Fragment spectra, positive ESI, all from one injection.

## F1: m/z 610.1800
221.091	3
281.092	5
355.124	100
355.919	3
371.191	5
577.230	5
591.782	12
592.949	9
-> Reads as siloxane background ion. A better scan would help confirm this. RT 5341 s.

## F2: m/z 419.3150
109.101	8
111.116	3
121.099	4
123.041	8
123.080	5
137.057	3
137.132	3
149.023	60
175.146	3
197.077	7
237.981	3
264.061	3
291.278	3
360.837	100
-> Likely formula C26H42O4 ([M+H]+, ion C26H43O4+). Much of the strong signal is not assigned to this ion. RT 5402 s.

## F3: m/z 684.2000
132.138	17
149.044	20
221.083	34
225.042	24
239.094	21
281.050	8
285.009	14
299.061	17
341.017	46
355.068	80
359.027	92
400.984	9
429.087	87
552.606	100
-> Reads as siloxane background ion. RT 5370 s.

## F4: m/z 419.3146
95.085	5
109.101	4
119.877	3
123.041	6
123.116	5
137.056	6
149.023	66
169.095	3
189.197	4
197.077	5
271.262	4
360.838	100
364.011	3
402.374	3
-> Likely formula C26H42O4 ([M+H]+, ion C26H43O4+). RT 5336 s.

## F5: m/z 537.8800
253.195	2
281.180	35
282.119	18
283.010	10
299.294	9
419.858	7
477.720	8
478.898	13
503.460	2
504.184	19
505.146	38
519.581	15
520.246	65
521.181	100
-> Reads as inorganic or metal-containing ion. A better scan would help confirm this. RT 5370 s.

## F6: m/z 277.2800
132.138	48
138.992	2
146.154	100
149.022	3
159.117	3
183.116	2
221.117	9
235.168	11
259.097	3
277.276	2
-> Not annotated. RT 5396 s.

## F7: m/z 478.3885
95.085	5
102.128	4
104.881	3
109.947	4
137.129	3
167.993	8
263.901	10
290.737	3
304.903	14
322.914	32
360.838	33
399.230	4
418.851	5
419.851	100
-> Ion formula probably C29H52NO4+. A better scan would help confirm this. Much of the strong signal is not assigned to this ion. RT 5384 s.

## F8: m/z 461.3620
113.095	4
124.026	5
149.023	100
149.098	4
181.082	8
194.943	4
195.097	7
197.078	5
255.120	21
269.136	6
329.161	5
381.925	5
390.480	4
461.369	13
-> Ion formula probably C29H49O4+. A better scan would help confirm this. RT 5400 s.
Ranked candidates for C29H48O4 [M+H]+: 1-O-decyl 2-O-undecyl benzene-1,2-dicarboxylate, CCCCCCCCCCCOC(=O)c1ccccc1C(=O)OCCCCCCCCCC 0.13 | 1-O-decyl 2-O-(9-methyldecyl) benzene-1,2-dicarboxylate, CCCCCCCCCCOC(=O)c1ccccc1C(=O)OCCCCCCCCC(C)C 0.04 | CCCCCCCCCCCCCCOC(=O)c1ccccc1C(=O)OC(C)CCC(C)C 0.03 | 2-O-(8-methylnonyl) 1-O-undecyl benzene-1,2-dicarboxylate, CCCCCCCCCCCOC(=O)c1ccccc1C(=O)OCCCCCCCC(C)C 0.03 | none of these 0.77
Peak assignments: 113.095: C7H13O+ | 149.023: C8H5O3+

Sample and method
Organism or sample type: Homo sapiens
MS platform: LTQ Orbitrap Velos
Method: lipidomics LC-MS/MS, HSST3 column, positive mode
Time: 12 h
Material: primary lung fibroblasts
Treatment: mock infection (control)
Data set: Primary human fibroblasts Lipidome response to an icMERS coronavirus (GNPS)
